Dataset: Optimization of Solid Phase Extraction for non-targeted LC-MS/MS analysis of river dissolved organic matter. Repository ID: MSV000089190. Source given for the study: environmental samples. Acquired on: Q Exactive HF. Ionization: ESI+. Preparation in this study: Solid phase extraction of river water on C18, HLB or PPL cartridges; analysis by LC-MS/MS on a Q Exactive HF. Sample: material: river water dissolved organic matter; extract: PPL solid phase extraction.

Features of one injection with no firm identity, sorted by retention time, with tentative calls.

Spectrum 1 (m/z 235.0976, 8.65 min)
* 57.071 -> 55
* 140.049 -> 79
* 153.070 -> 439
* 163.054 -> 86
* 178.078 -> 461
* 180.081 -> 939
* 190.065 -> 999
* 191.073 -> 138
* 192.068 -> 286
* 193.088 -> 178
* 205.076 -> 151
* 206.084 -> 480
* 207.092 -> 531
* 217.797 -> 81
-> Likely formula C14H10N4 ([M+H]+, ion C14H11N4+).

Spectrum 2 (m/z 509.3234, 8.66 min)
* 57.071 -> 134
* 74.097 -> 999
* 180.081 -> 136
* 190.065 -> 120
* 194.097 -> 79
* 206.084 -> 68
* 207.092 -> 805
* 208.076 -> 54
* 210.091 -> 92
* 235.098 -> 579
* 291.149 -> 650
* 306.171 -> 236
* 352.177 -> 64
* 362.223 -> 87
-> [M+NH4]+ of C28H37N5O3; a weak lead is CCCCC(=O)N(Cc1ccc(-c2ccccc2-c2nn[nH]n2)cc1)C(C(=O)OC(C)(C)C)C(C)C or something close to it.
Peaks: 57.071 = C4H9+ | 74.097 = C4H12N+ | 180.081 = C13H10N+ | 190.065 = C14H8N+ | 194.097 = C14H12N+ | 207.092 = C14H11N2+ | 208.076 = C14H10NO+ | 210.091 = C14H12NO+ | 235.098 = C14H11N4+ | 291.149 = C19H19N2O+ | 306.171 = C18H20N5+ | 352.177 = C19H22N5O2+ | 362.223 = C23H28N3O+
Ranked candidates for C28H37N5O3 [M+NH4]+: CCCCC(=O)N(Cc1ccc(-c2ccccc2-c2nn[nH]n2)cc1)C(C(=O)OC(C)(C)C)C(C)C (0.41) | CC(C)CC(=O)N(Cc1ccc(-c2ccccc2-c2nn[nH]n2)cc1)C(C(=O)OC(C)(C)C)C(C)C (in silico) (0.06) | not listed (0.53)

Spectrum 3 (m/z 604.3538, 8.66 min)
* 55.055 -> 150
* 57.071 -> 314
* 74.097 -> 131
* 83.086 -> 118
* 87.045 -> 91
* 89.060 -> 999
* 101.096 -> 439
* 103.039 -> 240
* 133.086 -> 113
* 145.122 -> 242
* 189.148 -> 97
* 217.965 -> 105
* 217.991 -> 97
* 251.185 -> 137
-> Likely formula C26H50O14 ([M+NH4]+, ion C26H54NO14+).
Peaks: 55.055 = C4H7+ | 57.071 = C4H9+ | 83.086 = C6H11+ | 87.045 = C4H7O2+ | 89.060 = C4H9O2+ | 101.096 = C6H13O+ | 103.039 = C4H7O3+ | 133.086 = C6H13O3+ | 145.122 = C8H17O2+ | 189.148 = C10H21O3+ | 251.185 = C12H27O5+
